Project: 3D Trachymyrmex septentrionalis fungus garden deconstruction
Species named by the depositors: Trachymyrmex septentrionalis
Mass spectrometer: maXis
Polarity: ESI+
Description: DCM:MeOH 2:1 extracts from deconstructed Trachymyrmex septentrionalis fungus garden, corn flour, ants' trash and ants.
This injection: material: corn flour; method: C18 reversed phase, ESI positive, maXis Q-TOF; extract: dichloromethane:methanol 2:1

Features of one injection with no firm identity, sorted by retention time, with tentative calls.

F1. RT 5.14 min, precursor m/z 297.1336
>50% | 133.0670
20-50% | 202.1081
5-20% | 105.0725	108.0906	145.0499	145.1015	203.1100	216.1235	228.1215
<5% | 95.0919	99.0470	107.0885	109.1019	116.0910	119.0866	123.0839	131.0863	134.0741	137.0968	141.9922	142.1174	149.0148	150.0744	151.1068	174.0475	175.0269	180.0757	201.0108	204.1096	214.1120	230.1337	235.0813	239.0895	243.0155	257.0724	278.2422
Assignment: Composition C15H21O6+; not identified further. A better scan would help confirm this. Some main peaks are unassigned, so the spectrum may be mixed.

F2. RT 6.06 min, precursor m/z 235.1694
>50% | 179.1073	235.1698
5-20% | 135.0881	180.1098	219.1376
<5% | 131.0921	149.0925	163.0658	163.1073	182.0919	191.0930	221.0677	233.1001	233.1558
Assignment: [M+H]+ of C15H22O2; best candidate, uncertain: 3,5-Ditert-butyl-4-hydroxybenzaldehyde, CC(C)(C)c1cc(C=O)cc(C(C)(C)C)c1O. A better scan would help confirm this. (p = 0.68).
Possible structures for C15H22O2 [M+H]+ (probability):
  3,5-Ditert-butyl-4-hydroxybenzaldehyde, CC(C)(C)c1cc(C=O)cc(C(C)(C)C)c1O (0.68)
  3,5-Di-tert-butylsalicylaldehyde, CC(C)(C)c1cc(C=O)c(O)c(C(C)(C)C)c1 (0.14)
  3,5-Di-tert-butylbenzoic acid, CC(C)(C)c1cc(C(=O)O)cc(C(C)(C)C)c1 (0.04)
  other (0.14)
Peak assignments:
  m/z 235.1698 C15H23O2+ (precursor)
  m/z 219.1376 C14H19O2+ loss of CH4
  m/z 179.1073 C11H15O2+ loss of C4H8

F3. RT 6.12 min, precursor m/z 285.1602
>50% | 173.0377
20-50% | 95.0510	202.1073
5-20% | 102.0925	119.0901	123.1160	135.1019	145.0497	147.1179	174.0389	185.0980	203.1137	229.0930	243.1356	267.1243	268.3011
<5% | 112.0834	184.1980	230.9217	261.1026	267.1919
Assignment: Ion C15H26O3P+, likely [M+H]+ of C15H25O3P; structure open. Class: Benzene and substituted derivatives. A better scan would help confirm this. (p = 0.92).
Peak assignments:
  m/z 173.0377 C7H10O3P+ loss of C8H16
  m/z 147.1179 C11H15+ loss of C4H11O3P
